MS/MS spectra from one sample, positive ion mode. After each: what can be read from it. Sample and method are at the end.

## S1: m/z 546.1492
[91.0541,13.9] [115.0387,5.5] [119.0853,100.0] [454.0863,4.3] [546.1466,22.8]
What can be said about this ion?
Fragments with one fitting formula: 119.0853 C9H11+, 115.0387 C5H7O3+, 91.0541 C7H7+. Formula: undetermined. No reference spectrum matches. Eluted at 308 s.

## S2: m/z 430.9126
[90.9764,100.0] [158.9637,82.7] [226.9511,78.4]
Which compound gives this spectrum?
Reads as salt cluster ion (C6H6O12Na7+). Eluted at 19 s.

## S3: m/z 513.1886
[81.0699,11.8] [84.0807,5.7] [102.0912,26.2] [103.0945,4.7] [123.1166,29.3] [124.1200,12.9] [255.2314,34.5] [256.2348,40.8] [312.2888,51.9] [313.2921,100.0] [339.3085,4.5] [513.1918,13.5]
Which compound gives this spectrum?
Fragments with one fitting formula: 123.1166 C9H15+, 102.0912 C5H12NO+, 84.0807 C5H10N+, 81.0699 C6H9+. Formula: undetermined. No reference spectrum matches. Eluted at 316 s.

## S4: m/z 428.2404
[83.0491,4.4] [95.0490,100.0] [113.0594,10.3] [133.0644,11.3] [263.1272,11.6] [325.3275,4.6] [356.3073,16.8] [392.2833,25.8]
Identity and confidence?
Ion formula probably C25H34NO5+. This scan alone may not settle the call. Eluted at 331 s.
Peak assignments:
  263.1272 C15H19O4+
  133.0644 C9H9O+
  113.0594 C6H9O2+
  95.0490 C6H7O+
  83.0491 C5H7O+

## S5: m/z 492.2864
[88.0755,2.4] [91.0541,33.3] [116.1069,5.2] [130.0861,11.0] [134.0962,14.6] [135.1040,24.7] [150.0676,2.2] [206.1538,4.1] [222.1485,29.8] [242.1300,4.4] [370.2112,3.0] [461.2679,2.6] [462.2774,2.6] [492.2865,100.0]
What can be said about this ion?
Fragments with one fitting formula: 134.0962 C9H12N+, 130.0861 C6H12NO2+, 116.1069 C6H14NO+, 91.0541 C7H7+, 88.0755 C4H10NO+. Formula candidates: C27H43NO5P+ (89% of fragment height). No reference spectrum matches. Eluted at 289 s.

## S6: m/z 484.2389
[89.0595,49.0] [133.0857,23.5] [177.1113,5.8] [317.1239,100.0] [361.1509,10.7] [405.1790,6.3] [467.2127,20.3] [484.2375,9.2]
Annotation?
Ion formula probably C23H42Cl2NO5+. What was isolated is the M+2 isotope of that ion. Eluted at 363 s.

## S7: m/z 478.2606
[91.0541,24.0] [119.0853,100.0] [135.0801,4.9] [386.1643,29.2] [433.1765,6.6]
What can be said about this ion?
Fragments with one fitting formula: 119.0853 C9H11+, 91.0541 C7H7+. Formula: undetermined. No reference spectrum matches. Eluted at 320 s.

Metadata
Source: Homo sapiens
MS platform: Q Exactive
Sample metadata: clinical group: no disease reported; material: tooth powder; method: C18 reverse phase, ESI positive, Q Exactive; extract: methanol-water (1:1)
Study: phase2 1000 teeth
